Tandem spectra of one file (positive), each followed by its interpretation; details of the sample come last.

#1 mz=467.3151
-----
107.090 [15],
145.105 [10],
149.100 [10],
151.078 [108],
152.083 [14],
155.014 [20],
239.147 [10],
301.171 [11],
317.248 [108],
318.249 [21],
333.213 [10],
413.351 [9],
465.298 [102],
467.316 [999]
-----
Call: Best ion formula, uncertain: C28H44NaO4+. This scan alone may not settle the call. tR 436 s.

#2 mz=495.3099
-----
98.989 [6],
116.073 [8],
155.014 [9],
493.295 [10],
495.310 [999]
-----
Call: Best ion formula, uncertain: C26H43N2O7+. This scan alone may not settle the call. tR 432 s.

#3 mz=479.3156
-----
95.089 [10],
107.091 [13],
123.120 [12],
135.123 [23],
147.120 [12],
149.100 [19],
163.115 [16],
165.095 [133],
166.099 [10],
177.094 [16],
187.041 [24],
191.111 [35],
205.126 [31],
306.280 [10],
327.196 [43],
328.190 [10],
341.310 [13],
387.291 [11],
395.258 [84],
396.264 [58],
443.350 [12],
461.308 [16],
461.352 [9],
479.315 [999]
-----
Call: Losses from the precursor: H2O to 461.308. Likely formula C29H44O4 ([M+Na]+, ion C29H44NaO4+). tR 457 s.

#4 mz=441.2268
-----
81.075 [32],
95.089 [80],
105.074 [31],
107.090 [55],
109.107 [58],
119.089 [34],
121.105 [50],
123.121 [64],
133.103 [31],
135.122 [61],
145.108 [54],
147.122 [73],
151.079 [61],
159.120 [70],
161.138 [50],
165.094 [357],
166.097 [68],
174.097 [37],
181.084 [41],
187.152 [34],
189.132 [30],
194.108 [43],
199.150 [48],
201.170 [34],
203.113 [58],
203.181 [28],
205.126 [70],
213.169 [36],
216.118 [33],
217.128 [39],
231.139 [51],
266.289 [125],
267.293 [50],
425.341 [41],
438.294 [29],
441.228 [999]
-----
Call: Ion formula C24H34NaO6+; adduct and structure open. This scan alone may not settle the call. tR 419 s.

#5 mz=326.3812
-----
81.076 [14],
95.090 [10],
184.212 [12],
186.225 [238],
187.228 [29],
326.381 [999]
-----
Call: Best ion formula, uncertain: C22H48N+. This scan alone may not settle the call. tR 445 s.

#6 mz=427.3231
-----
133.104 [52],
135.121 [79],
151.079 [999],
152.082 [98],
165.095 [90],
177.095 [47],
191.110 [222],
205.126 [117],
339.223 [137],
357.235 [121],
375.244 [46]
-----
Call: Best ion formula, uncertain: C28H43O3+. Some main peaks are unassigned, so the spectrum may be mixed. tR 434 s.

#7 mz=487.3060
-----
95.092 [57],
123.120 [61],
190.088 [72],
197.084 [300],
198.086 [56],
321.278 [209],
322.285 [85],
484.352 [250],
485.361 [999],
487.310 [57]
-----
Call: Ion formula C29H43O6+; adduct and structure open. This scan alone may not settle the call. Some main peaks are unassigned, so the spectrum may be mixed. tR 484 s.

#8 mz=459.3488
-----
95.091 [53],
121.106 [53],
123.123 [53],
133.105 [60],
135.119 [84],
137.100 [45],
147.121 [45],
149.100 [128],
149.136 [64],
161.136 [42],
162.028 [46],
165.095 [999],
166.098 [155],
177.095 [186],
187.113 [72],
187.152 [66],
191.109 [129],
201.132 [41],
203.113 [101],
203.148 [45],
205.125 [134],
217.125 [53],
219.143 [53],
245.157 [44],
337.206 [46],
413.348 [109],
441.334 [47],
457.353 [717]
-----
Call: Ion formula C29H47O4+; adduct and structure open. This scan alone may not settle the call. Some main peaks are unassigned, so the spectrum may be mixed. tR 487 s.

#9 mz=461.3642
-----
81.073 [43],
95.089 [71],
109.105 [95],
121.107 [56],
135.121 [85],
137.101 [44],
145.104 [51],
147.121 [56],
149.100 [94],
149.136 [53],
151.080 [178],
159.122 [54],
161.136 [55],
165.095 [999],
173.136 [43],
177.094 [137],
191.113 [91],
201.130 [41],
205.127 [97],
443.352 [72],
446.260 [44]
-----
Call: Ion formula C29H49O4+; adduct and structure open. This scan alone may not settle the call. Some main peaks are unassigned, so the spectrum may be mixed. tR 446 s.

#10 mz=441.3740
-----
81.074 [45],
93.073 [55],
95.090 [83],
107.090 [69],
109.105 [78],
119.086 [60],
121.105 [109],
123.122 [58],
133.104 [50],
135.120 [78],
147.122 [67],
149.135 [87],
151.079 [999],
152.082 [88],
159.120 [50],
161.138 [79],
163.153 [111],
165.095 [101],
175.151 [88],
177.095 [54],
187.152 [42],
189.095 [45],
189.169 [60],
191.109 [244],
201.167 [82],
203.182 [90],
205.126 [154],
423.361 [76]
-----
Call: Best ion formula, uncertain: C30H49O2+. Some main peaks are unassigned, so the spectrum may be mixed. tR 470 s.

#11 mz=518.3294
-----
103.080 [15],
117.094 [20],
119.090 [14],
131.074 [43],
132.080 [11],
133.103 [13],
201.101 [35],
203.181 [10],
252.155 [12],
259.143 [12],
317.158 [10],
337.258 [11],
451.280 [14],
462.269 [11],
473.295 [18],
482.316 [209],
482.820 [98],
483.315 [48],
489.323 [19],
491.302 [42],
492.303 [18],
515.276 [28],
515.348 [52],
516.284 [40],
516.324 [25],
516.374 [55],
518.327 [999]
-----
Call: Best ion formula, uncertain: C26H49NO7P+. This scan alone may not settle the call. tR 423 s.

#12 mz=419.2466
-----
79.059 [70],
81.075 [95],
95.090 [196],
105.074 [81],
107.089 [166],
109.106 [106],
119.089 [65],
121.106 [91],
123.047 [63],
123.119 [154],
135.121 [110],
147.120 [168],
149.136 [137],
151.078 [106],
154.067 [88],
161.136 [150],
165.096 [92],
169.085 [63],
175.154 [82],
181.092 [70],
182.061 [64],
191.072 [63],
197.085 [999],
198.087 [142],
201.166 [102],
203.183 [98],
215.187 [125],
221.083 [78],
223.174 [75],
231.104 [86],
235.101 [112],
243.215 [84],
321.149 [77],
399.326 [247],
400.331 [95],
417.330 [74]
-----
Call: Best ion formula, uncertain: C24H35O6+. This scan alone may not settle the call. Some main peaks are unassigned, so the spectrum may be mixed. tR 419 s.

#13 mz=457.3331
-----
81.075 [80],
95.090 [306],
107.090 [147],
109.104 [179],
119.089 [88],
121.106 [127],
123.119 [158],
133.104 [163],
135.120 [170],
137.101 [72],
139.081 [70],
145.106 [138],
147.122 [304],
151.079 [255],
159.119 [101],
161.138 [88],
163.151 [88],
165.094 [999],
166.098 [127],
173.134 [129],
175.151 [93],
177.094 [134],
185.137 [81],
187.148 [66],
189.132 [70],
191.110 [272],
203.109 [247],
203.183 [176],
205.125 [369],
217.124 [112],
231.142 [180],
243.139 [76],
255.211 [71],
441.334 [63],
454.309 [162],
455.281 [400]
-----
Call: Best ion formula, uncertain: C29H45O4+. Some main peaks are unassigned, so the spectrum may be mixed. tR 418 s.

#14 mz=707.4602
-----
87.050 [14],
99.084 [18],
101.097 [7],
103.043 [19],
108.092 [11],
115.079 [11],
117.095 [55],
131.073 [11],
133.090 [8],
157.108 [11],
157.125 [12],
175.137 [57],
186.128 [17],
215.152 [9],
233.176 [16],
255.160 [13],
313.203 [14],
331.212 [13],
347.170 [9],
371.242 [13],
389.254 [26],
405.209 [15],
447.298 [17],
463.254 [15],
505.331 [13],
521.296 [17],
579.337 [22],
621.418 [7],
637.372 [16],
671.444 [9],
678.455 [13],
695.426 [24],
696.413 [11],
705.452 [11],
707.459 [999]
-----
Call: Losses from the precursor: 2 H2O to 671.444. Best ion formula, uncertain: C34H68NaO13+. This scan alone may not settle the call. tR 488 s.

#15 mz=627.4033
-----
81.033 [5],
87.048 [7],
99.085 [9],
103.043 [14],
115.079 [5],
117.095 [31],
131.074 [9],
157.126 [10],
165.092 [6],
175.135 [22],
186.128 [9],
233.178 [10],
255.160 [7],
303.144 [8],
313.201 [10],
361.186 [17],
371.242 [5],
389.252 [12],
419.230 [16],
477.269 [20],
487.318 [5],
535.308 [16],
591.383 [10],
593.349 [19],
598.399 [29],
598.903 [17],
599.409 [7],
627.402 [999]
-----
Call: Losses from the precursor: CO to 599.409, 2 H2O to 591.383. tR 466 s.

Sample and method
Organism or sample type: Mus musculus
Acquired on: impact
Preparation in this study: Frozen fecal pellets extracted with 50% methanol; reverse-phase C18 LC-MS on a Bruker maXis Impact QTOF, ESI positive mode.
Material: feces
Method: LC-MS C18 positive ESI, maXis Impact
Treatment: Trypanosoma cruzi infection (CL+Luc)
Health: Chagas disease (infected)
Extract: 50% methanol
Infection phase: post
Latitude and longitude as deposited: 32.84 N, 117.26 W
Time: day 7 post-infection
